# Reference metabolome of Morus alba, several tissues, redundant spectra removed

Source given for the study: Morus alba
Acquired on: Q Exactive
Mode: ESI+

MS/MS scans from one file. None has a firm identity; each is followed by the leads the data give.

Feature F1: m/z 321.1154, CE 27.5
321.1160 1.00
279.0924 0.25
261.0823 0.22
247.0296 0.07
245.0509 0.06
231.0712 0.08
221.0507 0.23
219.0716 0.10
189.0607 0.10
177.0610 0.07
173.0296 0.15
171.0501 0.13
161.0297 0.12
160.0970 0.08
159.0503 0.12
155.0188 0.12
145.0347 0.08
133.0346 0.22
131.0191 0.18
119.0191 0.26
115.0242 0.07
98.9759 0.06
By mass alone: 160.0970 C7H14NO3+.

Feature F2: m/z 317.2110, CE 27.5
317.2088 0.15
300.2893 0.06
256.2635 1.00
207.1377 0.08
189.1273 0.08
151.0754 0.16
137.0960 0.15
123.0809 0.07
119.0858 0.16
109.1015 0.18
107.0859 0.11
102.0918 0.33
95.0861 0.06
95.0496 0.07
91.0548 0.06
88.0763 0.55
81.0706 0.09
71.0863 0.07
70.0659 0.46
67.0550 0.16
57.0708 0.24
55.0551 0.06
By mass alone: 137.0960 C9H13O+, 123.0809 C8H11O+, 119.0858 C9H11+, 109.1015 C8H13+, 107.0859 C8H11+, 102.0918 C5H12NO+, 95.0861 C7H11+, 95.0496 C6H7O+, 91.0548 C7H7+, 88.0763 C4H10NO+.

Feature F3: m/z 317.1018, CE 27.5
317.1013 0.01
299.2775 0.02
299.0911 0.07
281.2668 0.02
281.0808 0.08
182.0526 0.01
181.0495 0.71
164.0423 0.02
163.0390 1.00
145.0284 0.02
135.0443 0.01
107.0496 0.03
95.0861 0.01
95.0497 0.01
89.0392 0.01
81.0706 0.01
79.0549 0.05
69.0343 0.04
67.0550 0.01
[M+H]+ of C17H16O6; a weak lead is Cc1c(O)c(C)c2c(c1O)C(=O)CC(c1ccc(O)c(O)c1)O2 or something close to it. Confidence 0.50.
Candidates for C17H16O6 [M+H]+, with the chance of each: Cc1c(O)c(C)c2c(c1O)C(=O)CC(c1ccc(O)c(O)c1)O2 35% | other 65%
Fragment ions: 69.0343 C4H5O+ | 79.0549 C6H7+ | 163.0390 C9H7O3+ | 181.0495 C9H9O4+ | 281.0808 C17H13O4+ | 299.0911 C17H15O5+ | 317.1013 C17H17O6+ precursor

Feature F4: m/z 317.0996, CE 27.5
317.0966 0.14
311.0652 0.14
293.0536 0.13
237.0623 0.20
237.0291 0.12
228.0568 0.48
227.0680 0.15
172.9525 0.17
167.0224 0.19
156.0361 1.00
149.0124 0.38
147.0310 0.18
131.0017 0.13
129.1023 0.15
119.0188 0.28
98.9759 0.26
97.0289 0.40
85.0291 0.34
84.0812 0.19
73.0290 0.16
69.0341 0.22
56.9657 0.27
By mass alone: 129.1023 C6H13N2O+, 97.0289 C5H5O2+, 84.0812 C5H10N+, 73.0290 C3H5O2+.

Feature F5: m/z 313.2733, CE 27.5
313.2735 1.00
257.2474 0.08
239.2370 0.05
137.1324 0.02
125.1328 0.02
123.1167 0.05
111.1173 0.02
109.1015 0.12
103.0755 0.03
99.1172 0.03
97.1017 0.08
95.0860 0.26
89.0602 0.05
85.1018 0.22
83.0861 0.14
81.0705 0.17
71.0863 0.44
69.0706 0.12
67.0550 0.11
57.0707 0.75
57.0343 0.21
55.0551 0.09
Probably MG 16:0, C19H38O4, as [M+H-H2O]+. Confidence 0.84.
Fragment ions: 55.0551 C4H7+ | 57.0343 C3H5O+ | 57.0707 C4H9+ | 67.0550 C5H7+ | 69.0706 C5H9+ | 71.0863 C5H11+ | 81.0705 C6H9+ | 83.0861 C6H11+ | 85.1018 C6H13+ | 95.0860 C7H11+ | 97.1017 C7H13+ | 109.1015 C8H13+ | 123.1167 C9H15+ | 239.2370 C16H31O+ | 257.2474 C16H33O2+ | 313.2735 C19H37O3+ precursor

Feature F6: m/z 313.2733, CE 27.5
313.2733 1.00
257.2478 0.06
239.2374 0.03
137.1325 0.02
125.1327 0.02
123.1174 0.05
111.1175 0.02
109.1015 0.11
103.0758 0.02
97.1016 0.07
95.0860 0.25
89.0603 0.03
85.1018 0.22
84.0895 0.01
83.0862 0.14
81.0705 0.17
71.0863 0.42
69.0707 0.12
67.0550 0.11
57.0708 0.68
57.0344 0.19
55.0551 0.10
Probably MG 16:0, C19H38O4, as [M+H-H2O]+. Confidence 0.84.
Fragment ions: 55.0551 C4H7+ | 57.0344 C3H5O+ | 57.0708 C4H9+ | 67.0550 C5H7+ | 69.0707 C5H9+ | 71.0863 C5H11+ | 81.0705 C6H9+ | 83.0862 C6H11+ | 85.1018 C6H13+ | 95.0860 C7H11+ | 97.1016 C7H13+ | 109.1015 C8H13+ | 123.1174 C9H15+ | 239.2374 C16H31O+ | 257.2478 C16H33O2+ | 313.2733 C19H37O3+ precursor

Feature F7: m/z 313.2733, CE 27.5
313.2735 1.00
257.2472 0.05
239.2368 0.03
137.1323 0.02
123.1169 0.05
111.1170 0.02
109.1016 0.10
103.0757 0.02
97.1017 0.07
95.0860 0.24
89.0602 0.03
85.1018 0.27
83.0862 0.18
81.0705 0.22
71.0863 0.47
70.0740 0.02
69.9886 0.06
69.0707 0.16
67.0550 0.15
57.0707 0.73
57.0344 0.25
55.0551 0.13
Probably MG 16:0, C19H38O4, as [M+H-H2O]+. Confidence 0.84.
Fragment ions: 55.0551 C4H7+ | 57.0344 C3H5O+ | 57.0707 C4H9+ | 67.0550 C5H7+ | 69.0707 C5H9+ | 71.0863 C5H11+ | 81.0705 C6H9+ | 83.0862 C6H11+ | 85.1018 C6H13+ | 95.0860 C7H11+ | 97.1017 C7H13+ | 109.1016 C8H13+ | 123.1169 C9H15+ | 239.2368 C16H31O+ | 257.2472 C16H33O2+ | 313.2735 C19H37O3+ precursor

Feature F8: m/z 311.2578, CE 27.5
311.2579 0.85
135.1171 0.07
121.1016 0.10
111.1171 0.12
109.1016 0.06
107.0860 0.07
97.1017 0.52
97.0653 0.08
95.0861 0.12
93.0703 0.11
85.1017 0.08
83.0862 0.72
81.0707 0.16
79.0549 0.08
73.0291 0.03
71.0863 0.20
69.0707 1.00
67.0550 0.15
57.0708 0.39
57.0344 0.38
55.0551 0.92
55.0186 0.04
Tentatively the lipid MG 16:1 (C19H36O4, [M+H-H2O]+). Confidence 0.52.
Fragment ions: 55.0186 C3H3O+ | 55.0551 C4H7+ | 57.0344 C3H5O+ | 57.0708 C4H9+ | 67.0550 C5H7+ | 69.0707 C5H9+ | 71.0863 C5H11+ | 79.0549 C6H7+ | 81.0707 C6H9+ | 83.0862 C6H11+ | 85.1017 C6H13+ | 93.0703 C7H9+ | 95.0861 C7H11+ | 97.0653 C6H9O+ | 97.1017 C7H13+ | 107.0860 C8H11+ | 109.1016 C8H13+ | 111.1171 C8H15+ | 121.1016 C9H13+ | 135.1171 C10H15+ | 311.2579 C19H35O3+ precursor
